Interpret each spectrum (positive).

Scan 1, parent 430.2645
129.103  40 (C6H13N2O+), 131.118  23 (C6H15N2O+), 132.103  23, 136.073  14, 173.094  17 (C10H11N3+•), 173.128  19 (C8H17N2O2+), 186.088  16, 187.070  15, 189.120  18, 201.085  20 (C6H11N5O3+•), 201.122  79 (C9H17N2O3+), 216.128  25, 225.122  23 (C9H15N5O2+•), 229.119  16 (C10H17N2O4+), 229.153  100, 230.159  25, 231.168  17, 242.151  59, 243.139  15 (C16H19O2+), 299.171  20 (C13H23N4O4+), 300.152  14, 313.185  32
Interpretation: C19H36N5O6+; most likely C19H35N5O6 as [M+H]+. No structure assigned. This scan alone may not settle the call. (p = 0.89). Retention time: 3.0 min.
Candidates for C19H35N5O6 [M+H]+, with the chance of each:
CC(C)CC(N)C(=O)NC(CCC(N)=O)C(=O)NC(C)C(=O)NC(C(=O)O)C(C)C (0.19)
CCC(C)C(N)C(=O)NC(CCC(N)=O)C(=O)NC(C)C(=O)NC(C(=O)O)C(C)C (in silico) (0.12)
something else (0.69)

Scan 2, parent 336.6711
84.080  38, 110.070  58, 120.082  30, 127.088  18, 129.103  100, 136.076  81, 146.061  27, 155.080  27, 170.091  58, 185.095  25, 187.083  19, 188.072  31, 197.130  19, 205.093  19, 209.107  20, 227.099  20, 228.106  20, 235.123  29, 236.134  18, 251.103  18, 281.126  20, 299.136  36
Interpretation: By mass alone: 136.076 C8H10NO+, 110.070 C5H8N3+. Often a marker: 136.076 (tyrosine immonium), 110.070 (histidine immonium); isomers are possible. Retention time: 3.0 min.

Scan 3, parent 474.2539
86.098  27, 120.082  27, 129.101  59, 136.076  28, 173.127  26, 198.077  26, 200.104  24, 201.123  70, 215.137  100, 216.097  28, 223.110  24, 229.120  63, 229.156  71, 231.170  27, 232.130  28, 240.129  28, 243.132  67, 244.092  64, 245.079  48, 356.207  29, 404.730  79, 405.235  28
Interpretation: By mass alone: 136.076 C8H10NO+. Often a marker: 136.076 (tyrosine immonium); isomers are possible. Retention time: 3.0 min.

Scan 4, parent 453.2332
86.097  28 (C5H12N+), 110.071  29 (C5H8N3+), 120.082  38 (C8H10N+), 129.101  13, 130.107  11, 136.076  100 (C8H10NO+), 137.078  16, 159.076  14 (C6H11N2O3+), 173.126  35, 181.105  21, 184.068  11, 186.122  11, 193.097  11 (C10H13N2O2+), 197.124  10 (C5H17N4O4+), 201.122  10, 207.110  14, 209.106  10, 229.155  11 (C11H21N2O3+), 253.118  11 (C12H17N2O4+), 300.075  12, 329.679  10, 451.229  11
Interpretation: C21H33N4O7+; most likely C21H32N4O7 as [M+H]+. No structure assigned. (p = 0.78). Retention time: 2.8 min.
Candidates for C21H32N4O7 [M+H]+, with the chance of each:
CC(C)CC(NC(=O)C(N)CO)C(=O)NC(Cc1ccc(O)cc1)C(=O)NC(C)C(=O)O (0.21)
something else (0.79)

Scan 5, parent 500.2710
113.071  16 (C5H9N2O+), 127.051  19, 129.102  100 (C6H13N2O+), 136.076  16 (C8H10NO+), 159.077  24 (C6H11N2O3+), 166.087  17 (C9H12NO2+), 167.118  16 (C9H15N2O+), 184.069  18, 186.122  17, 197.130  30, 215.137  28, 222.125  21 (C13H18O3+•), 226.117  16, 240.095  17, 240.132  65, 243.133  31 (C11H19N2O4+), 244.090  28, 255.112  19 (C15H15N2O2+), 309.160  17 (C19H21N2O2+), 351.163  36, 369.174  41, 399.233  18
Interpretation: Tentative composition C22H38N5O8+. This scan alone may not settle the call. (p = 0.89). Retention time: 2.9 min.

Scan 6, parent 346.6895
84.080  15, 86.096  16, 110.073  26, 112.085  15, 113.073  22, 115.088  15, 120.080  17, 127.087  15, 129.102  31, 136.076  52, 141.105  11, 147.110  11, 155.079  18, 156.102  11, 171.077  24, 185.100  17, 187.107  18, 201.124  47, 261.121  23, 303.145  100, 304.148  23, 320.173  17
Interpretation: By mass alone: 136.076 C8H10NO+, 129.102 C6H13N2O+, 127.087 C6H11N2O+, 86.096 C5H12N+. Often a marker: 136.076 (tyrosine immonium), 86.096 (leucine or isoleucine immonium); isomers are possible. Retention time: 2.9 min.

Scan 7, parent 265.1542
84.078  4, 91.055  6 (C7H7+), 93.067  4, 97.990  4, 100.995  4, 103.055  29 (C8H7+), 104.056  8, 110.072  6, 112.084  4, 118.065  8 (C8H8N+), 120.080  100 (C8H10N+), 121.086  14, 122.084  4, 123.078  5, 133.081  4, 139.090  4, 143.085  4, 183.103  4, 228.161  4, 234.083  4, 235.114  4, 263.098  4
Interpretation: [M+H]+ of C14H20N2O3; a weak lead is Phenylalanylvaline, CC(C)C(NC(=O)C(N)Cc1ccccc1)C(=O)O or something close to it. (p = 0.51). Retention time: 2.9 min.
Candidates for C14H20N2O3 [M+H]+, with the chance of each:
Phenylalanylvaline, CC(C)C(NC(=O)C(N)Cc1ccccc1)C(=O)O (0.51)
something else (0.49)

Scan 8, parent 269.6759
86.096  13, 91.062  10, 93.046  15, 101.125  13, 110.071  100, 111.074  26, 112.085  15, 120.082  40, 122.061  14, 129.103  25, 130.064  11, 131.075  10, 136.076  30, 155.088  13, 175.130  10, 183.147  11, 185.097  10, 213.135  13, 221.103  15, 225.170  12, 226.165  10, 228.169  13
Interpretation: Unknown. Retention time: 3.0 min.

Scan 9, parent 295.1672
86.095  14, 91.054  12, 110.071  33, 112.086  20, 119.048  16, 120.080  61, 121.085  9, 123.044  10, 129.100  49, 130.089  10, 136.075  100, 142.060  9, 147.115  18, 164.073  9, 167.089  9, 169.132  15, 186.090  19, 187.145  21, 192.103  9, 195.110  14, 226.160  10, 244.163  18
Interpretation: By mass alone: 123.044 C7H7O2+, 120.080 C8H10N+, 112.086 C5H10N3+, 110.071 C5H8N3+, 91.054 C7H7+. Often a marker: 120.080 (phenylalanine immonium), 110.071 (histidine immonium); isomers are possible. Retention time: 2.9 min.

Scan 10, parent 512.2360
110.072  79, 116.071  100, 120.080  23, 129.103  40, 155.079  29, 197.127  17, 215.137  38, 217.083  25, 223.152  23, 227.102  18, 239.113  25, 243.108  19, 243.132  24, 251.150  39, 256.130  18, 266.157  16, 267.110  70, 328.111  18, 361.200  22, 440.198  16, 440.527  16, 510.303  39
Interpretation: By mass alone: 129.103 C6H13N2O+, 116.071 C5H10NO2+. Retention time: 3.0 min.

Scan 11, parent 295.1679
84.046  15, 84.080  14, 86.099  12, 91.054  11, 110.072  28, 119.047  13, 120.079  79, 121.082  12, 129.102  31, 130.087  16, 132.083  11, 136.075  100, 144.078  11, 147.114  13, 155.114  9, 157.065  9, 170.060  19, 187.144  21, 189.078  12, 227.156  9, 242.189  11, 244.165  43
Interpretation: By mass alone: 130.087 C6H12NO2+, 129.102 C6H13N2O+, 91.054 C7H7+. Retention time: 2.9 min.

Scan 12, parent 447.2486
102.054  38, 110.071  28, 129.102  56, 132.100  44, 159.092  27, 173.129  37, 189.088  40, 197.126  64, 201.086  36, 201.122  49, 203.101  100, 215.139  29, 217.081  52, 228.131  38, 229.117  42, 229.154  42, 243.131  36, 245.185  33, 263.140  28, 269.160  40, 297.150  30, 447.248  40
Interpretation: By mass alone: 173.129 C8H17N2O2+, 159.092 C10H11N2+, 129.102 C6H13N2O+, 110.071 C5H8N3+. Often a marker: 159.092 (tryptophan immonium), 110.071 (histidine immonium); isomers are possible. Retention time: 2.9 min.

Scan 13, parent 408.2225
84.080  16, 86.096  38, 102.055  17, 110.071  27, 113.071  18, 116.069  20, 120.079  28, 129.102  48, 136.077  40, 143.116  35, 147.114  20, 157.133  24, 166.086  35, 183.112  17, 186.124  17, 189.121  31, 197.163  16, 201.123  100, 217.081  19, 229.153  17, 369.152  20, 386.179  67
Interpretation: By mass alone: 129.102 C6H13N2O+, 113.071 C5H9N2O+, 110.071 C5H8N3+, 102.055 C4H8NO2+, 86.096 C5H12N+. Often a marker: 110.071 (histidine immonium), 86.096 (leucine or isoleucine immonium); isomers are possible. Retention time: 3.0 min.

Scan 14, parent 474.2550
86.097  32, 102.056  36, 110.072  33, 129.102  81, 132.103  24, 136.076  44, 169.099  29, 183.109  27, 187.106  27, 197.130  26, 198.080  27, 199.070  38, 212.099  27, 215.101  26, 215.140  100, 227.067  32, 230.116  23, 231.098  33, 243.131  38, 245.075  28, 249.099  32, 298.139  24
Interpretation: By mass alone: 136.076 C8H10NO+, 129.102 C6H13N2O+, 86.097 C5H12N+. Often a marker: 136.076 (tyrosine immonium), 86.097 (leucine or isoleucine immonium); isomers are possible. Retention time: 2.9 min.

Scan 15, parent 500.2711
86.094  36, 102.053  25, 110.072  34 (C5H8N3+), 129.102  45 (C6H13N2O+), 136.076  31 (C8H10NO+), 171.112  27 (C8H15N2O2+), 215.144  20 (C15H19O+), 229.152  31, 240.135  43 (C11H18N3O3+), 243.132  48 (C9H17N5O3+•), 258.143  20, 273.121  18, 344.192  22 (C14H26N5O5+), 344.673  21, 351.161  37, 352.172  21 (C13H26N3O8+), 369.178  49, 387.188  21 (C16H27N4O7+), 482.266  27, 497.766  49, 498.298  58, 500.273  100 (C22H38N5O8+ precursor)
Interpretation: Tentative composition C22H38N5O8+. This scan alone may not settle the call. (p = 0.90). Retention time: 2.9 min.

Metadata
Sample origin: Homo sapiens
Instrument: maXis
Preparation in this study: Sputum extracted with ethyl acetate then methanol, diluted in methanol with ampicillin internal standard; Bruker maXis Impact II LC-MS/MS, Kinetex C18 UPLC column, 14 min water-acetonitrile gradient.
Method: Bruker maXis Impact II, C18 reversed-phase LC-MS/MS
Clinical group: cystic fibrosis
Extract: ethyl acetate and methanol
Material: sputum
Study: Longitudinal CF Sputum Samples
